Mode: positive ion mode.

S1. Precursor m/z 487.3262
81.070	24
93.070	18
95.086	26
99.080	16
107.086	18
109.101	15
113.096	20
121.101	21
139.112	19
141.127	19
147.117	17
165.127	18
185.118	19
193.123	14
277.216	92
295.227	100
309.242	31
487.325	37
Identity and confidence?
Ion C26H47O8+, likely [M+H]+ of C26H46O8; structure open. This ion alone may not settle the call. RT = 10.5 min.
Peak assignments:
  487.325 precursor
  309.242 C19H33O3+ loss of C7H14O5
  295.227 C18H31O3+ loss of C8H16O5
  277.216 C18H29O2+
  193.123 C12H17O2+
  185.118 C10H17O3+
  165.127 C11H17O+
  147.117 C11H15+
  141.127 C9H17O+
  139.112 C9H15O+
  121.101 C9H13+
  113.096 C7H13O+
  109.101 C8H13+
  107.086 C8H11+
  99.080 C6H11O+
  95.086 C7H11+
  93.070 C7H9+
  81.070 C6H9+

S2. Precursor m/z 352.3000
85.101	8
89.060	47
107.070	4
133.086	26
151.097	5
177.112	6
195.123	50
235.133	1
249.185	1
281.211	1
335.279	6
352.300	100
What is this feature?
Best ion formula, uncertain: C25H38N+. May be an in-source fragment. Some main peaks are unassigned, so the spectrum may be mixed. RT = 10.3 min

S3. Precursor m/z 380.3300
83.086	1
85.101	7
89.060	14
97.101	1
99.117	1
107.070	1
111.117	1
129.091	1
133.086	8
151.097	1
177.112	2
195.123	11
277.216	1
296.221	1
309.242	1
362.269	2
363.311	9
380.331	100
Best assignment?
By mass alone: 151.097 C6H15O4+, 133.086 C6H13O3+, 111.117 C8H15+, 107.070 C4H11O3+, 99.117 C7H15+, 97.101 C7H13+, 89.060 C4H9O2+, 85.101 C6H13+. Possible markers: 133.086 (polyethylene glycol unit), 89.060 (polyethylene glycol unit). RT = 10.7 min

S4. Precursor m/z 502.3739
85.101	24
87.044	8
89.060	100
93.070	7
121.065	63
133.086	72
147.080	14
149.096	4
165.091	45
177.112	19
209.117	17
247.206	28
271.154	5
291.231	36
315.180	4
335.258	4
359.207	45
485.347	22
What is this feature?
[M+NH4]+ of C27H48O7; a weak lead is CCCCCCCCCc1ccc(OCCOCCOCCOCCOCCOCCO)cc1 or something close to it. Class: Benzene and substituted derivatives. RT = 10.7 min.
Candidates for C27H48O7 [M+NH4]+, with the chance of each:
  CCCCCCC(C)(C)c1ccc(OCCOCCOCCOCCOCCOCCO)cc1 21%
  CCCCCCCCCc1ccc(OCCOCCOCCOCCOCCOCCO)cc1 14%
  not listed 65%
Peak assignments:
  485.347 C27H49O7+ loss of NH3
  359.207 C18H31O7+ loss of C9H21N
  315.180 C16H27O6+ loss of C11H25NO
  271.154 C14H23O5+
  247.206 C17H27O+
  209.117 C12H17O3+
  165.091 C10H13O2+
  147.080 C10H11O+
  121.065 C8H9O+
  93.070 C7H9+
  87.044 C4H7O2+
  85.101 C6H13+

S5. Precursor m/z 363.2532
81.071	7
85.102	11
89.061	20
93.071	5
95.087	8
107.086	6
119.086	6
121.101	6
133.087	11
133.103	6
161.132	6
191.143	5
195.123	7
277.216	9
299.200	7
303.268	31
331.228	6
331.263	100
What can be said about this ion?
Ion C22H35O4+, likely [M+H]+ of C22H34O4; structure open. RT = 10.7 min

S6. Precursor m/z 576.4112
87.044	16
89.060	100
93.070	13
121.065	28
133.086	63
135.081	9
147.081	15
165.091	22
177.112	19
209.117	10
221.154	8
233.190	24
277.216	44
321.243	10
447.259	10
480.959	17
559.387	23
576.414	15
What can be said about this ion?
[M+NH4]+ of C30H54O9; a weak lead is CCCCCCCCc1ccc(OCCOCCOCCOCCOCCOCCOCCOCCO)cc1 or something close to it. RT = 10.4 min.
Candidates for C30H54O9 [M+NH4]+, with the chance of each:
  Anapoe-X-114, CC(C)(C)CC(C)(C)c1ccc(OCCOCCOCCOCCOCCOCCOCCOCCO)cc1 30%
  CCCCCCCCc1ccc(OCCOCCOCCOCCOCCOCCOCCOCCO)cc1 11%
  not listed 59%
Peak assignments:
  576.414 precursor
  447.259 C22H39O9+ loss of C8H19N
  277.216 C18H29O2+
  233.190 C16H25O+
  221.154 C14H21O2+
  209.117 C12H17O3+
  177.112 C8H17O4+
  165.091 C10H13O2+
  147.081 C10H11O+
  135.081 C9H11O+
  133.086 C6H13O3+
  121.065 C8H9O+
  93.070 C7H9+
  89.060 C4H9O2+
  87.044 C4H7O2+

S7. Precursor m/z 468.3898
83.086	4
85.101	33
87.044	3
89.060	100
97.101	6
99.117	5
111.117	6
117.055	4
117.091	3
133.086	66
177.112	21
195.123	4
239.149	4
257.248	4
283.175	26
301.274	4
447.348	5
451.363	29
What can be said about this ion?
Ion C24H54NO7+, likely [M+NH4]+ of C24H50O7; structure open. Class: Organooxygen compounds. RT = 10.6 min.
Candidates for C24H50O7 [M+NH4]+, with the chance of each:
  Hexaethylene glycol monododecyl ether, CCCCCCCCCCCCOCCOCCOCCOCCOCCOCCO 38%
  CCCCCCCCCCC(C)OCCOCCOCCOCCOCCOCCO (in silico) 5%
  not listed 57%
Peak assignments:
  451.363 C24H51O7+ loss of NH3
  283.175 C12H27O7+ loss of C12H27N
  239.149 C10H23O6+
  111.117 C8H15+
  99.117 C7H15+
  97.101 C7H13+
  85.101 C6H13+

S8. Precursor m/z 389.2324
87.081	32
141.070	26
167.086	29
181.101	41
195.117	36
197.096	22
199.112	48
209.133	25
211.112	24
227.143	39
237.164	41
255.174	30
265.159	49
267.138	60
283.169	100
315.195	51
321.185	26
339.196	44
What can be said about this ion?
Best ion formula, uncertain: C23H33O5+. RT = 10.2 min.
Peak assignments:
  339.196 C22H27O3+ loss of CH6O2
  321.185 C22H25O2+ loss of CH8O3
  315.195 C20H27O3+ loss of C3H6O2
  283.169 C19H23O2+ loss of C4H10O3
  255.174 C18H23O+ loss of C5H10O4
  237.164 C18H21+ loss of C5H12O5
  227.143 C16H19O+ loss of C7H14O4
  211.112 C15H15O+ loss of C8H18O4
  209.133 C16H17+ loss of C7H16O5
  199.112 C14H15O+ loss of C9H18O4
  197.096 C14H13O+ loss of C9H20O4
  195.117 C15H15+ loss of C8H18O5
  181.101 C14H13+
  167.086 C13H11+
  141.070 C11H9+
  87.081 C5H11O+

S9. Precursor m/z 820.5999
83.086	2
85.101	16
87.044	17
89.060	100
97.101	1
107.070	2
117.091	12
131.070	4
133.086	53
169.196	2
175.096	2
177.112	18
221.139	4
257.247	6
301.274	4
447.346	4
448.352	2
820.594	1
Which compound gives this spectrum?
[M+NH4]+ of C40H82O15; a weak lead is CCCCCCCCCCCCOCCOCCOCCOCCOCCOCCOCCOCCOCCOCCOCCOCCOCCOCCO or something close to it. Class: Organooxygen compounds. RT = 10.8 min.
Candidates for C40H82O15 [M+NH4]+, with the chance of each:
  CCCCCCCCCCCCOCCOCCOCCOCCOCCOCCOCCOCCOCCOCCOCCOCCOCCOCCO 56%
  not listed 44%
Peak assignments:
  820.594 precursor
  257.247 C16H33O2+
  221.139 C10H21O5+
  177.112 C8H17O4+
  133.086 C6H13O3+
  117.091 C6H13O2+
  89.060 C4H9O2+
  87.044 C4H7O2+
  85.101 C6H13+

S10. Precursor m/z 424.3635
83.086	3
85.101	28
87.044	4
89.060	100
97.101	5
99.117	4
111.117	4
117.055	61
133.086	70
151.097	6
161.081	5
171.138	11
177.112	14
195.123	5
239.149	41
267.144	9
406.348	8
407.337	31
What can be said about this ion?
[M+NH4]+ of C22H46O6; probably Laureth-5, CCCCCCCCCCCCOCCOCCOCCOCCOCCO or a near isomer. RT = 10.7 min.
Candidates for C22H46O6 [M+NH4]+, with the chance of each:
  Laureth-5, CCCCCCCCCCCCOCCOCCOCCOCCOCCO 79%
  not listed 21%
Peak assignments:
  407.337 C22H47O6+ loss of NH3
  239.149 C10H23O6+ loss of C12H27N
  195.123 C8H19O5+
  171.138 C10H19O2+
  161.081 C7H13O4+
  151.097 C6H15O4+
  117.055 C5H9O3+
  99.117 C7H15+
  97.101 C7H13+
  85.101 C6H13+

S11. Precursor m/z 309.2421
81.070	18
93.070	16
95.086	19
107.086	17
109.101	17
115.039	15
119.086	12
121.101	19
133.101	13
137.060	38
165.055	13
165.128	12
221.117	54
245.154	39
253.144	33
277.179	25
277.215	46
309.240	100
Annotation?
Losses from the precursor: CH4O to 277.215. By mass alone: 165.128 C11H17O+, 137.060 C8H9O2+, 133.101 C10H13+, 121.101 C9H13+, 119.086 C9H11+, 115.039 C5H7O3+, 109.101 C8H13+, 107.086 C8H11+, 95.086 C7H11+, 93.070 C7H9+, 81.070 C6H9+. RT = 10.1 min

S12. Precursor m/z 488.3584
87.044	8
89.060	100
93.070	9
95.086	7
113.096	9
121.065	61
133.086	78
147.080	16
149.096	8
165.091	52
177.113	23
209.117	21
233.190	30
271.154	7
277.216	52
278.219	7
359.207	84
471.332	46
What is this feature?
Likely CC(C)(C)CC(C)(C)c1ccc(OCCOCCOCCOCCOCCOCCO)cc1 (C26H46O7, [M+NH4]+). RT = 10.4 min.
Candidates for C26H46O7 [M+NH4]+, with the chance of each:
  CC(C)(C)CC(C)(C)c1ccc(OCCOCCOCCOCCOCCOCCO)cc1 77%
  not listed 23%
Peak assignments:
  471.332 C26H47O7+ loss of NH3
  359.207 C18H31O7+ (*c1ccc(OCCOCCOCCOCCOCCOCCO)cc1)
  271.154 C14H23O5+
  233.190 C16H25O+ (*CCOc1ccc(C(C)(C)CC(C)(C)C)cc1)
  209.117 C12H17O3+
  165.091 C10H13O2+
  149.096 C10H13O+
  147.080 C10H11O+
  121.065 C8H9O+
  113.096 C7H13O+
  95.086 C7H11+
  93.070 C7H9+
  87.044 C4H7O2+

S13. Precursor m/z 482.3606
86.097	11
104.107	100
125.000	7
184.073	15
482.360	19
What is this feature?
Likely the lipid LPC O-16:0 (C24H52NO6P, [M+H]+). RT = 10.4 min.
Peak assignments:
  482.360 precursor
  184.073 C5H15NO4P+
  125.000 C2H6O4P+
  104.107 C5H14NO+
  86.097 C5H12N+

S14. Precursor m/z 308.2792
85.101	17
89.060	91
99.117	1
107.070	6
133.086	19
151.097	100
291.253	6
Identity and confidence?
[M+NH4]+ of C16H34O4; a weak lead is 2-[2-(2-decoxyethoxy)ethoxy]ethanol, CCCCCCCCCCOCCOCCOCCO or something close to it. RT = 10.3 min.
Candidates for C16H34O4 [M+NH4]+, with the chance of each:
  2-[2-(2-decoxyethoxy)ethoxy]ethanol, CCCCCCCCCCOCCOCCOCCO 56%
  2-[2-[2-(8-methylnonoxy)ethoxy]ethoxy]ethanol, CC(C)CCCCCCCOCCOCCOCCO 11%
  not listed 33%
Peak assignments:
  291.253 C16H35O4+ loss of NH3
  151.097 C6H15O4+ loss of C10H23N
  107.070 C4H11O3+
  85.101 C6H13+

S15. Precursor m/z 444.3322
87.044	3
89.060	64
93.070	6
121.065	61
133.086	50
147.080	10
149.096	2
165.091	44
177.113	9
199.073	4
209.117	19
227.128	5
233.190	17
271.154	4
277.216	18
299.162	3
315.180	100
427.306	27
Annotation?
Likely CC(C)(C)CC(C)(C)c1ccc(OCCOCCOCCOCCOCCO)cc1 (C24H42O6, [M+NH4]+). RT = 10.4 min.
Candidates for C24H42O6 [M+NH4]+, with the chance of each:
  CC(C)(C)CC(C)(C)c1ccc(OCCOCCOCCOCCOCCO)cc1 77%
  not listed 23%
Peak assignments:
  427.306 C24H43O6+ loss of NH3
  315.180 C16H27O6+ (*c1ccc(OCCOCCOCCOCCOCCO)cc1)
  233.190 C16H25O+ (*CCOc1ccc(C(C)(C)CC(C)(C)C)cc1)
  227.128 C12H19O4+
  209.117 C12H17O3+
  165.091 C10H13O2+
  147.080 C10H11O+
  121.065 C8H9O+
  93.070 C7H9+

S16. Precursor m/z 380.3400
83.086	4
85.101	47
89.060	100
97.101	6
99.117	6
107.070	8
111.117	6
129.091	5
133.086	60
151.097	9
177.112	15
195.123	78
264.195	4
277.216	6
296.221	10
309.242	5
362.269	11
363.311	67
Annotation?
By mass alone: 151.097 C6H15O4+, 133.086 C6H13O3+, 111.117 C8H15+, 107.070 C4H11O3+, 99.117 C7H15+, 97.101 C7H13+, 89.060 C4H9O2+, 85.101 C6H13+. Possible markers: 133.086 (polyethylene glycol unit), 89.060 (polyethylene glycol unit). RT = 10.7 min

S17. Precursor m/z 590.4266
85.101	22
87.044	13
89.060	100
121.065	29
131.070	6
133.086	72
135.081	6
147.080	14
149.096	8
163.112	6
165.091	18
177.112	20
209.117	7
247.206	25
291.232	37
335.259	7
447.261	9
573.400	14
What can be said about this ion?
[M+NH4]+ of C31H56O9; a weak lead is CCCCCCCCCc1ccc(OCCOCCOCCOCCOCCOCCOCCOCCO)cc1 or something close to it. RT = 10.7 min.
Candidates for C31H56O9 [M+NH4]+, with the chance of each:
  CCCCCCCCCc1ccc(OCCOCCOCCOCCOCCOCCOCCOCCO)cc1 30%
  CCCCCCC(C)(C)c1ccc(OCCOCCOCCOCCOCCOCCOCCOCCO)cc1 20%
  not listed 50%
Peak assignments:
  573.400 C31H57O9+ loss of NH3
  291.232 C19H31O2+
  247.206 C17H27O+
  209.117 C12H17O3+
  165.091 C10H13O2+
  163.112 C11H15O+
  149.096 C10H13O+
  147.080 C10H11O+
  135.081 C9H11O+
  131.070 C6H11O3+
  121.065 C8H9O+
  87.044 C4H7O2+
  85.101 C6H13+

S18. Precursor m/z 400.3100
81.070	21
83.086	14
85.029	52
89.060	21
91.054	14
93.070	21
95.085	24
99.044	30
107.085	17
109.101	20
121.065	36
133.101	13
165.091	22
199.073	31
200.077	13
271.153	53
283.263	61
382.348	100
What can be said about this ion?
By mass alone: 165.091 C10H13O2+, 133.101 C10H13+, 121.065 C8H9O+, 109.101 C8H13+, 107.085 C8H11+, 99.044 C5H7O2+, 95.085 C7H11+, 93.070 C7H9+, 91.054 C7H7+, 89.060 C4H9O2+, 85.029 C4H5O2+, 83.086 C6H11+, 81.070 C6H9+. Possible markers: 89.060 (polyethylene glycol unit). RT = 10.5 min

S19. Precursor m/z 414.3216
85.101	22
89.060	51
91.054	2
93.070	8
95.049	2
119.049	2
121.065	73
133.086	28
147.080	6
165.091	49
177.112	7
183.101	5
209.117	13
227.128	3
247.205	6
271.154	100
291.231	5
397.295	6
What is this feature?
Ion C23H44NO5+, likely [M+NH4]+ of C23H40O5; structure open. RT = 10.7 min.
Candidates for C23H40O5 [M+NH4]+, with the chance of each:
  CCCCCCC(C)(C)c1ccc(OCCOCCOCCOCCO)cc1 30%
  not listed 70%
Peak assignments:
  397.295 C23H41O5+ loss of NH3
  271.154 C14H23O5+ loss of C9H21N
  209.117 C12H17O3+
  183.101 C10H15O3+
  165.091 C10H13O2+
  147.080 C10H11O+
  121.065 C8H9O+
  93.070 C7H9+
  85.101 C6H13+

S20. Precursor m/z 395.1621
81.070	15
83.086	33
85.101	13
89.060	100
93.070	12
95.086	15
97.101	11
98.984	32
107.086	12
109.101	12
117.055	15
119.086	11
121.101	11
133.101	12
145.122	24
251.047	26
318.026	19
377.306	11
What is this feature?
Ion C20H28O6P+, likely [M+H]+ of C20H27O6P; structure open. This scan alone may not settle the call. RT = 10.3 min.
Candidates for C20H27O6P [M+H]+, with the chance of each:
  CCCCOCCOCCOP(=O)(Oc1ccccc1)Oc1ccccc1 (in silico) 16%
  not listed 84%
Peak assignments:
  251.047 C12H12O4P+ loss of C8H16O2
  145.122 C8H17O2+
  133.101 C10H13+
  121.101 C9H13+
  119.086 C9H11+
  117.055 C5H9O3+
  109.101 C8H13+
  107.086 C8H11+
  98.984 H4O4P+
  97.101 C7H13+
  95.086 C7H11+
  93.070 C7H9+
  89.060 C4H9O2+
  85.101 C6H13+
  83.086 C6H11+
  81.070 C6H9+

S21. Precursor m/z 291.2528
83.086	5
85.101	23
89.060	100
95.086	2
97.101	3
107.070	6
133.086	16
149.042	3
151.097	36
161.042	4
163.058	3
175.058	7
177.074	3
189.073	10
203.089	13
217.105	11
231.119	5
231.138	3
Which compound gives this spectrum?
[M+H]+ of C16H34O4; a weak lead is 2-[2-(2-decoxyethoxy)ethoxy]ethanol, CCCCCCCCCCOCCOCCOCCO or something close to it. RT = 10.4 min.
Candidates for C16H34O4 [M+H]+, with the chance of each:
  2-[2-(2-decoxyethoxy)ethoxy]ethanol, CCCCCCCCCCOCCOCCOCCO 54%
  2-[2-[2-(8-methylnonoxy)ethoxy]ethoxy]ethanol, CC(C)CCCCCCCOCCOCCOCCO 7%
  2-[2-[2-(3-methylnonoxy)ethoxy]ethoxy]ethanol, CCCCCCC(C)CCOCCOCCOCCO 3%
  2-[2-[2-(7-methylnonoxy)ethoxy]ethoxy]ethanol, CCC(C)CCCCCCOCCOCCOCCO 3%
  not listed 33%
Peak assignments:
  151.097 C6H15O4+ loss of C10H20
  107.070 C4H11O3+ loss of C12H24O
  85.101 C6H13+
  83.086 C6H11+

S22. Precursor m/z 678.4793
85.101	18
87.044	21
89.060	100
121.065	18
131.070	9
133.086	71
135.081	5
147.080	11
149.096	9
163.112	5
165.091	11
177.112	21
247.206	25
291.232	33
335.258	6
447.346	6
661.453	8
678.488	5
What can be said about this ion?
[M+NH4]+ of C35H64O11; a weak lead is CCCCCCCCCc1ccc(OCCOCCOCCOCCOCCOCCOCCOCCOCCOCCO)cc1 or something close to it. RT = 10.6 min.
Candidates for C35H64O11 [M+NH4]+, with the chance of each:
  CCCCCCCCCc1ccc(OCCOCCOCCOCCOCCOCCOCCOCCOCCOCCO)cc1 18%
  CCCCCCC(C)(C)c1ccc(OCCOCCOCCOCCOCCOCCOCCOCCOCCOCCO)cc1 14%
  CC(C)CC(C)CC(C)c1ccc(OCCOCCOCCOCCOCCOCCOCCOCCOCCOCCO)cc1 6%
  not listed 62%
Peak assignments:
  661.453 C35H65O11+ loss of NH3
  335.258 C21H35O3+
  291.232 C19H31O2+
  247.206 C17H27O+
  177.112 C8H17O4+
  165.091 C10H13O2+
  163.112 C11H15O+
  149.096 C10H13O+
  147.080 C10H11O+
  135.081 C9H11O+
  133.086 C6H13O3+
  131.070 C6H11O3+
  121.065 C8H9O+
  89.060 C4H9O2+
  87.044 C4H7O2+
  85.101 C6H13+

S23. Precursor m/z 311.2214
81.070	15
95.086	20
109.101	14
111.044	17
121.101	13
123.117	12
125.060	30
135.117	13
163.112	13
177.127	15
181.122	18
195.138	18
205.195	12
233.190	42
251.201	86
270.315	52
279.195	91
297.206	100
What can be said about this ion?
Ion C18H31O4+, likely [M+H]+ of C18H30O4; structure open. RT = 10.5 min.
Peak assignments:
  297.206 C17H29O4+ loss of CH2
  279.195 C17H27O3+ loss of CH4O
  251.201 C16H27O2+ loss of C2H4O2
  233.190 C16H25O+ loss of C2H6O3
  205.195 C15H25+ loss of C3H6O4
  195.138 C12H19O2+ loss of C6H12O2
  181.122 C11H17O2+ loss of C7H14O2
  177.127 C12H17O+ loss of C6H14O3
  163.112 C11H15O+ loss of C7H16O3
  135.117 C10H15+ loss of C8H16O4
  125.060 C7H9O2+ loss of C11H22O2
  123.117 C9H15+ loss of C9H16O4
  121.101 C9H13+ loss of C9H18O4
  111.044 C6H7O2+
  109.101 C8H13+
  95.086 C7H11+
  81.070 C6H9+

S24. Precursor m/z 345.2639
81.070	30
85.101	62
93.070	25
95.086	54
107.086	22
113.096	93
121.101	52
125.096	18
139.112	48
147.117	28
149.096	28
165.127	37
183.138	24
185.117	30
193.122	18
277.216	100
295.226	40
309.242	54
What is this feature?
A weak lead: FA 18:1;O3 methyl ester, C19H36O5, [M+H]+. RT = 10.1 min.
Peak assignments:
  309.242 C19H33O3+ loss of 2 H2O
  295.226 C18H31O3+ loss of CH6O2
  277.216 C18H29O2+ loss of CH8O3
  185.117 C10H17O3+ loss of C9H20O2
  183.138 C11H19O2+ loss of C8H18O3
  165.127 C11H17O+ loss of C8H20O4
  149.096 C10H13O+ loss of C9H24O4
  147.117 C11H15+ loss of C8H22O5
  139.112 C9H15O+
  125.096 C8H13O+
  121.101 C9H13+
  113.096 C7H13O+
  107.086 C8H11+
  95.086 C7H11+
  93.070 C7H9+
  85.101 C6H13+
  81.070 C6H9+

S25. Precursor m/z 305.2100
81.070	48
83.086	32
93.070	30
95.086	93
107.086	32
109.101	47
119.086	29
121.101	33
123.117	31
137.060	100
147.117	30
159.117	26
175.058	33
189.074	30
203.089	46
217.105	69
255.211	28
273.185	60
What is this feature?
Losses from the precursor: CH4O to 273.185. By mass alone: 159.117 C12H15+, 147.117 C11H15+, 137.060 C8H9O2+, 123.117 C9H15+, 121.101 C9H13+, 119.086 C9H11+, 109.101 C8H13+, 107.086 C8H11+, 95.086 C7H11+, 93.070 C7H9+, 83.086 C6H11+, 81.070 C6H9+. RT = 10.5 min

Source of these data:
Source given for the study: environmental samples
Acquired on: Q Exactive
Study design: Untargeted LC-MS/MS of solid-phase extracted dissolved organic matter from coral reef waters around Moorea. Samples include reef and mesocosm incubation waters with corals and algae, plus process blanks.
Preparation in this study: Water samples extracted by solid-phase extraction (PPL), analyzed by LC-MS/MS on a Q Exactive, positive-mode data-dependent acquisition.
Setting: coral reef, Moorea
Material: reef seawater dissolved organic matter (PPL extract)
Extract: solid-phase extraction (PPL)
Project: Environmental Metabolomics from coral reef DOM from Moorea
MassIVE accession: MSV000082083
